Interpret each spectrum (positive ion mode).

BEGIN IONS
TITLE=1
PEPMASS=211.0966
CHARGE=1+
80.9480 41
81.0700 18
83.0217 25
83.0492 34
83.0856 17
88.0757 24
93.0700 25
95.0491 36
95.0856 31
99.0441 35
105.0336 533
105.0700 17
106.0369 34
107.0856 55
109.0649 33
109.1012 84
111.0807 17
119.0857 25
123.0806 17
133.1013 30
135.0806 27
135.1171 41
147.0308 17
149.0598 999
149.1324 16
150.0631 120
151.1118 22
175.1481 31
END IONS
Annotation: [M+H]+ of C11H14O4, probably 2-(2-Hydroxyethoxy)ethyl benzoate, O=C(OCCOCCO)c1ccccc1. (p = 0.73). tR 207 s.
Structure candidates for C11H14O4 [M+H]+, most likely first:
2-(2-Hydroxyethoxy)ethyl benzoate, O=C(OCCOCCO)c1ccccc1 (0.73)
none of these (0.27)
Peak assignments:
105.0336 = C7H5O+ benzoyl
107.0856 = C8H11+
109.1012 = C8H13+
149.0598 = C9H9O2+ (*CCOC(=O)c1ccccc1)

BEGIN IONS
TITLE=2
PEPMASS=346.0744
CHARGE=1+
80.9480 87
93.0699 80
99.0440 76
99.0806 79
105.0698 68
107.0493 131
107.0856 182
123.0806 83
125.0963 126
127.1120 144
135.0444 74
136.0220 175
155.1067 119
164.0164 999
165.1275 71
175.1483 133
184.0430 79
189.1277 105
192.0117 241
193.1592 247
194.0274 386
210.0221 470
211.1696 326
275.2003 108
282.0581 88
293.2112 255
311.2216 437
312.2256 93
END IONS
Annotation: Tentative composition C17H16NO5S+. (p = 0.59). tR 212 s.
Structure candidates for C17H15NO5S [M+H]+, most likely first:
COc1ccc(OC(=O)Cn2c(=O)sc3ccccc32)cc1OC (0.15)
O=C(Cc1ccccc1)Nc1sc2c(c1C(=O)O)C(C(=O)O)CC2 (0.05)
COc1cccc(OC)c1OC(=O)Cn1c(=O)sc2ccccc21 (0.03)
none of these (0.77)
Peak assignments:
93.0699 = C7H9+
99.0440 = C5H7O2+
105.0698 = C8H9+
107.0493 = C7H7O+
107.0856 = C8H11+
123.0806 = C8H11O+
135.0444 = C8H7O2+
136.0220 = C7H6NS+
164.0164 = C8H6NOS+
184.0430 = C8H10NO2S+
192.0117 = C9H6NO2S+
194.0274 = C9H8NO2S+
210.0221 = C9H8NO3S+
282.0581 = C16H12NO2S+ (CH2O2 + H2O lost)

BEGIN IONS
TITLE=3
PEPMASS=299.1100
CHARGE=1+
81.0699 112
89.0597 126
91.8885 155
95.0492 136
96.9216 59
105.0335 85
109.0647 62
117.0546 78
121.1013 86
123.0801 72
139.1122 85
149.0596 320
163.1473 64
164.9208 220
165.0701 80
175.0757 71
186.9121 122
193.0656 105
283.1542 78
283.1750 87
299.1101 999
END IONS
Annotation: Tentative composition C12H20NaO7+. A better scan would help confirm this. (p = 0.83). tR 219 s.
Structure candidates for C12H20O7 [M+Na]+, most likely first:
Triethyl citrate, CCOC(=O)CC(O)(CC(=O)OCC)C(=O)OCC (0.29)
none of these (0.71)
Peak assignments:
81.0699 = C6H9+
89.0597 = C4H9O2+
95.0492 = C6H7O+
105.0335 = C7H5O+
109.0647 = C7H9O+
117.0546 = C5H9O3+
121.1013 = C9H13+
123.0801 = C8H11O+
139.1122 = C9H15O+
149.0596 = C9H9O2+
175.0757 = C11H11O2+
299.1101 = C12H20NaO7+ (precursor)

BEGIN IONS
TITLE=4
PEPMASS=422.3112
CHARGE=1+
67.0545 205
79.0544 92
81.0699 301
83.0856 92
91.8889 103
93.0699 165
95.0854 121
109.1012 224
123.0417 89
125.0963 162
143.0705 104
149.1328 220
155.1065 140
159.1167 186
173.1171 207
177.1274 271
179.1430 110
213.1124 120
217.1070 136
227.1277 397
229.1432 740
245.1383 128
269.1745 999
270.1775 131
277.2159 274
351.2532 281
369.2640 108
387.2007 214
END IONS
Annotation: Ion formula C21H44NO7+; adduct and structure open. (p = 0.93). tR 221 s.
Peak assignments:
67.0545 = C5H7+
79.0544 = C6H7+
81.0699 = C6H9+
83.0856 = C6H11+
93.0699 = C7H9+
95.0854 = C7H11+
109.1012 = C8H13+
125.0963 = C8H13O+
143.0705 = C7H11O3+
149.1328 = C11H17+
155.1065 = C9H15O2+
159.1167 = C12H15+
173.1171 = C9H17O3+
177.1274 = C12H17O+
179.1430 = C12H19O+
213.1124 = C11H17O4+
217.1070 = C10H17O5+
227.1277 = C12H19O4+
229.1432 = C12H21O4+
277.2159 = C18H29O2+
351.2532 = C21H35O4+ (H9NO3 lost)
369.2640 = C21H37O5+ (2 H2O + NH3 lost)

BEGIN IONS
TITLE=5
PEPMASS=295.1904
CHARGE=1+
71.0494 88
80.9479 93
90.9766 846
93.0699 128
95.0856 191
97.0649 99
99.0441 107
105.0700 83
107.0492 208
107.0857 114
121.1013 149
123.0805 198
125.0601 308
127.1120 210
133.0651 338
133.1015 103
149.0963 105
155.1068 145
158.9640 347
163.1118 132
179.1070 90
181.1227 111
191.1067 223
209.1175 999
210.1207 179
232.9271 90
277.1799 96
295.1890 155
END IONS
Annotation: Ion C17H27O4+, likely [M+H]+ of C17H26O4; structure open. (p = 0.87). tR 213 s.
Peak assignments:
71.0494 = C4H7O+
93.0699 = C7H9+
95.0856 = C7H11+
97.0649 = C6H9O+
99.0441 = C5H7O2+
105.0700 = C8H9+
107.0492 = C7H7O+
107.0857 = C8H11+
121.1013 = C9H13+
123.0805 = C8H11O+
125.0601 = C7H9O2+
127.1120 = C8H15O+
133.0651 = C9H9O+
133.1015 = C10H13+
149.0963 = C10H13O+
155.1068 = C9H15O2+
163.1118 = C11H15O+
179.1070 = C11H15O2+
181.1227 = C11H17O2+
191.1067 = C12H15O2+
209.1175 = C12H17O3+ (C5H10O lost)
277.1799 = C17H25O3+ (H2O lost)
295.1890 = C17H27O4+ (precursor)

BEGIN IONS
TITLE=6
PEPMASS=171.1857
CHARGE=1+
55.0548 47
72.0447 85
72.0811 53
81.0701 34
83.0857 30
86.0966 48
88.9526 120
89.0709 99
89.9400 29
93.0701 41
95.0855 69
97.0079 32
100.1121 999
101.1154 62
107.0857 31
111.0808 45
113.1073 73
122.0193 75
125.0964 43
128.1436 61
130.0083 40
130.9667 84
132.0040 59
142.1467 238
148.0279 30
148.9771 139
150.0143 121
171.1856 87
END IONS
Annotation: Ion C10H23N2+, likely [M+H]+ of C10H22N2; structure open. (p = 0.86). tR 209 s.
Structure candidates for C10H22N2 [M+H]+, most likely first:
N,N,N',N'-tetraethylethene-1,2-diamine, CCN(C=CN(CC)CC)CC (0.17)
none of these (0.83)
Peak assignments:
55.0548 = C4H7+
72.0811 = C4H10N+ (C6H13N lost)
86.0966 = C5H12N+ (C5H11N lost)
93.0701 = C7H9+ (C3H14N2 lost)
100.1121 = C6H14N+ (C4H9N lost)
113.1073 = C6H13N2+ (C4H10 lost)
128.1436 = C8H18N+ (C2H5N lost)
171.1856 = C10H23N2+ (precursor)

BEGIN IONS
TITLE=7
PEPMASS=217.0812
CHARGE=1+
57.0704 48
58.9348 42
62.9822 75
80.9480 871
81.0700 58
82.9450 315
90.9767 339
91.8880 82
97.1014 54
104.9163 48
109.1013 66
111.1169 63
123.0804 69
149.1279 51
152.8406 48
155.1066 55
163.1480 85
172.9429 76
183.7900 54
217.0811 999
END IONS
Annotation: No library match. No formula scored well. Small ions: 57.0704 C4H9+. tR 218 s.

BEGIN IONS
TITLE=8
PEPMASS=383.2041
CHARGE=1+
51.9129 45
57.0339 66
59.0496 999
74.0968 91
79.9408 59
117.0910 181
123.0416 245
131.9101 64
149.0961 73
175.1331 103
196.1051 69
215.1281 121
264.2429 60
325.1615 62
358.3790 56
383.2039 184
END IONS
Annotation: Ion C18H32NaO7+, likely [M+Na]+ of C18H32O7; structure open. Another ion of the same compound would help confirm this. (p = 0.74). tR 203 s.
Peak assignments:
57.0339 = C3H5O+
59.0496 = C3H7O+
117.0910 = C6H13O2+
123.0416 = C5H8NaO2+
149.0961 = C10H13O+
175.1331 = C9H19O3+
215.1281 = C11H19O4+
325.1615 = C15H26NaO6+ (C3H6O lost)
383.2039 = C18H32NaO7+ (precursor)

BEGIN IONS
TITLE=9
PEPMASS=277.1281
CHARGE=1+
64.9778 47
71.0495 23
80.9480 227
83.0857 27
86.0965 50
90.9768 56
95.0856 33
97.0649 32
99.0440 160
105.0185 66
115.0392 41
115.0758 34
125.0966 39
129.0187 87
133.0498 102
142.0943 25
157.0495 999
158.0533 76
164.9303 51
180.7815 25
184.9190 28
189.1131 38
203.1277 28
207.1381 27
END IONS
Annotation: [M+H]+ of C12H20O7, probably Triethyl citrate, CCOC(=O)CC(O)(CC(=O)OCC)C(=O)OCC. Class: Carboxylic acids and derivatives. (p = 0.80). tR 220 s.
Structure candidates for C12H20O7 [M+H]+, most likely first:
Triethyl citrate, CCOC(=O)CC(O)(CC(=O)OCC)C(=O)OCC (0.80)
none of these (0.20)
Peak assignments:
99.0440 = C5H7O2+
105.0185 = C3H5O4+
115.0392 = C5H7O3+
129.0187 = C5H5O4+
133.0498 = C5H9O4+
157.0495 = C7H9O4+

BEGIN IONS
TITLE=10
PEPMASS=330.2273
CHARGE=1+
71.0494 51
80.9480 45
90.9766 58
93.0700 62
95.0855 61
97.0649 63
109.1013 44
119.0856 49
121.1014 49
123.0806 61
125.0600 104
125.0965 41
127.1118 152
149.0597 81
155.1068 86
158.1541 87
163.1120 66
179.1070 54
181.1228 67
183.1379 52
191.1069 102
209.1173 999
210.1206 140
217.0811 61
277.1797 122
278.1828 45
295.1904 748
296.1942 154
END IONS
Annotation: Ion C17H32NO5+, likely [M+NH4]+ of C17H28O5; structure open. Much of the strong signal is not assigned to this ion. tR 220 s.

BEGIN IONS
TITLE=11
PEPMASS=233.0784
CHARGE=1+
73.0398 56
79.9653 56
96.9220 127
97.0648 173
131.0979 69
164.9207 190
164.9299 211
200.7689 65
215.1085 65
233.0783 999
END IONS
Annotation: Likely inorganic or metal-containing ion. (p = 0.80). tR 217 s.

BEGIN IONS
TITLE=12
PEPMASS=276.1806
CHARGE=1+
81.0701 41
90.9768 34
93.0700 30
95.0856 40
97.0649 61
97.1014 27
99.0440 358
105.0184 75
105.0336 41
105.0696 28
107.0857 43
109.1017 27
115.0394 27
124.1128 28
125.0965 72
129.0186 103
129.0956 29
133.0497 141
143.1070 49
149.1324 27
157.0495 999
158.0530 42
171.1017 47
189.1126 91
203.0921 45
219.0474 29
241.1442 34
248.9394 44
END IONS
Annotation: Tentative composition C13H26NO5+. This spectrum alone may not be enough to confirm it. Much of the strong signal is not assigned to this ion. tR 221 s.

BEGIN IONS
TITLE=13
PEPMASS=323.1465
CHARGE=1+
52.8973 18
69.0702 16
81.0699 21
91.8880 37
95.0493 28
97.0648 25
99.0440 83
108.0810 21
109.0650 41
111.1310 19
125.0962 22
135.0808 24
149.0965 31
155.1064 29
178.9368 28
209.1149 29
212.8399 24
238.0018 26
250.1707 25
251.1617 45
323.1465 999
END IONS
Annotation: Tentative composition C15H24NaO6+. (p = 0.79). tR 201 s.
Structure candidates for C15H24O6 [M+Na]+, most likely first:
C=CC(=O)OCCOCC(C)(C)COCCOC(=O)C=C (0.33)
none of these (0.67)
Peak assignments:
69.0702 = C5H9+
81.0699 = C6H9+
95.0493 = C6H7O+
97.0648 = C6H9O+
99.0440 = C5H7O2+
109.0650 = C7H9O+
125.0962 = C8H13O+
135.0808 = C9H11O+
149.0965 = C10H13O+
155.1064 = C9H15O2+
209.1149 = C10H18NaO3+
251.1617 = C13H24NaO3+ (C2O3 lost)
323.1465 = C15H24NaO6+ (precursor)

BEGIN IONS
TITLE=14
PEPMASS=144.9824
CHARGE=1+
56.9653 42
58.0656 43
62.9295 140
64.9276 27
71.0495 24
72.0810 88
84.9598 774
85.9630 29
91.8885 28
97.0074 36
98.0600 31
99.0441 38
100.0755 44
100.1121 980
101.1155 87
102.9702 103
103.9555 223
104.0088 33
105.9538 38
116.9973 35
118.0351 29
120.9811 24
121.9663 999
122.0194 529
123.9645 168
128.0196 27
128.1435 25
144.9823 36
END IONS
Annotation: Likely inorganic or metal-containing ion. (p = 0.80). tR 219 s.

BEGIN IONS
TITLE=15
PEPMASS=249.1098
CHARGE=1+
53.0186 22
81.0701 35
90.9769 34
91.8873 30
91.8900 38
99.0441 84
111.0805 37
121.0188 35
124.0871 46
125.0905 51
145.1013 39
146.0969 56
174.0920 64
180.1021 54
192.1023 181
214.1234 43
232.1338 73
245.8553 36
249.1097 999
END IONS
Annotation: Ion formula C12H18NaO4+; adduct and structure open. A better scan would help confirm this. tR 213 s.

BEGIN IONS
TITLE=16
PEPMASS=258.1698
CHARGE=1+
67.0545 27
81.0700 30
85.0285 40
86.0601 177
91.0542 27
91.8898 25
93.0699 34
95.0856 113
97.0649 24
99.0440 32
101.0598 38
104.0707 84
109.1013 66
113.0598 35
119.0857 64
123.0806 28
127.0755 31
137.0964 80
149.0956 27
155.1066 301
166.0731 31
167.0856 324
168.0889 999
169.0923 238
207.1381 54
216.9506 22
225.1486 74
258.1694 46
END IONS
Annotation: Tentative composition C13H24NO4+. A better scan would help confirm this. Much of the strong signal is not assigned to this ion. tR 202 s.

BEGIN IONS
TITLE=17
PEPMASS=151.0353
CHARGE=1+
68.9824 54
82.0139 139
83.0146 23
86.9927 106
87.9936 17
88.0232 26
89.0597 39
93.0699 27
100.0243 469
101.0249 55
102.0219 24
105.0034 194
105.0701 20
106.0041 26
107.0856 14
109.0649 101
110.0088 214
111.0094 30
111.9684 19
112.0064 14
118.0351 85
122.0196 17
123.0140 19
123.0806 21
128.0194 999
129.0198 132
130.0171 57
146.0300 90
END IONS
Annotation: Probably not a sample metabolite as such: magnesium adduct ion, MgC5H7N2O2+. (p = 0.79). tR 221 s.

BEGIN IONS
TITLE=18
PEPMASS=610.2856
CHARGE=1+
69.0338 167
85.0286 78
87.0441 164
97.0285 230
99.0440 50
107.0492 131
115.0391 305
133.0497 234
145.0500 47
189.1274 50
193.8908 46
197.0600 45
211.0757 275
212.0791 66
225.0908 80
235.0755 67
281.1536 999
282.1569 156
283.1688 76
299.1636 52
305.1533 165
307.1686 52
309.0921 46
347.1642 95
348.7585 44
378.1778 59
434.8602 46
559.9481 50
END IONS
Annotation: Tentatively Aceroside III, OCC1(O)COC(OCC2OC(OC3CCCCc4ccc(O)c(c4)Oc4ccc(cc4)CC3)C(O)C(O)C2O)C1O or a related isomer (C30H40O12, [M+NH4]+). (p = 0.52). tR 207 s.
Structure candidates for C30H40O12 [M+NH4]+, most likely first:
Aceroside III, OCC1(O)COC(OCC2OC(OC3CCCCc4ccc(O)c(c4)Oc4ccc(cc4)CC3)C(O)C(O)C2O)C1O (0.34)
OCC1(O)COC(OCC2OC(OC3CCCCc4ccc(O)c(c4)Oc4cccc(c4)CC3)C(O)C(O)C2O)C1O (0.13)
none of these (0.53)
Peak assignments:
69.0338 = C4H5O+
85.0286 = C4H5O2+
87.0441 = C4H7O2+
97.0285 = C5H5O2+
99.0440 = C5H7O2+
107.0492 = C7H7O+
115.0391 = C5H7O3+
133.0497 = C5H9O4+
145.0500 = C6H9O4+
189.1274 = C13H17O+
197.0600 = C13H9O2+
211.0757 = C14H11O2+
225.0908 = C15H13O2+
235.0755 = C16H11O2+
281.1536 = C19H21O2+
283.1688 = C19H23O2+
299.1636 = C19H23O3+
305.1533 = C21H21O2+
307.1686 = C21H23O2+
309.0921 = C22H13O2+

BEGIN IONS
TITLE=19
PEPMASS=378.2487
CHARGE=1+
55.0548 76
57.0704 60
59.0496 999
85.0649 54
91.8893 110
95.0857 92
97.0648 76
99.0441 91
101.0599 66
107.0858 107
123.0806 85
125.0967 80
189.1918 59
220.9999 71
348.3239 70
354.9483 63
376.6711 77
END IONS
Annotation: Ion C18H36NO7+, likely [M+NH4]+ of C18H32O7; structure open. (p = 0.77). tR 208 s.
Peak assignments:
55.0548 = C4H7+
57.0704 = C4H9+
59.0496 = C3H7O+
85.0649 = C5H9O+
95.0857 = C7H11+
97.0648 = C6H9O+
99.0441 = C5H7O2+
101.0599 = C5H9O2+
107.0858 = C8H11+
123.0806 = C8H11O+
125.0967 = C8H13O+

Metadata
Species: Homo sapiens
Instrument: Q Exactive
Run details: method: positive mode, Q Exactive; material: stool; clinical group: schizophrenia
Title: Schizophrenia and aging study
